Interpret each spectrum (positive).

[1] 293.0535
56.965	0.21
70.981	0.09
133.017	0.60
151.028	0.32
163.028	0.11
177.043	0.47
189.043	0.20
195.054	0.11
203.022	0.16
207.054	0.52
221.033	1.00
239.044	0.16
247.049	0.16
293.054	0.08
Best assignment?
Probably not a sample metabolite as such: calcium adduct ion, CaC9H17O8+. Retention time: 0.5 min.

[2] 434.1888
70.065	0.05 (C4H8N+)
72.081	0.15 (C4H10N+)
112.112	0.05 (C7H14N+)
127.087	0.14 (C6H11N2O+)
169.097	0.37 (C8H13N2O2+)
183.113	0.04 (C9H15N2O2+)
201.069	0.22
240.171	0.04 (C12H22N3O2+ (loss of C5H10N2O2S2))
257.197	0.04 (C12H25N4O2+ (loss of C5H7NO2S2))
272.142	0.04 (C12H22N3O2S+ (loss of C5H10N2O2S))
306.130	0.05 (C12H24N3O2S2+ (loss of C5H8N2O2))
323.157	0.12 (C12H27N4O2S2+ (loss of C5H5NO2))
416.179	0.06 (C17H30N5O3S2+ (loss of H2O))
434.189	1.00 (C17H32N5O4S2+ precursor)
What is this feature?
Ion C17H32N5O4S2+, likely [M+H]+ of C17H31N5O4S2; structure open. Likely class: Carboxylic acids and derivatives. Retention time: 0.5 min.

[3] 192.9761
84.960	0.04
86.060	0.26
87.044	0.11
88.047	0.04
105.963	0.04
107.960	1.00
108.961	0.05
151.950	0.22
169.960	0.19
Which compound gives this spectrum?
Reads as inorganic or metal-containing ion. Retention time: 0.5 min.

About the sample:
Organism or sample type: Homo sapiens
Instrument: Q Exactive
Study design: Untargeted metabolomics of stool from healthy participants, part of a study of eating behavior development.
Material: stool
Extract: ethanol-water (9:1)
Method: C18 RP-UHPLC, Q Exactive, positive mode
Clinical group: healthy
Data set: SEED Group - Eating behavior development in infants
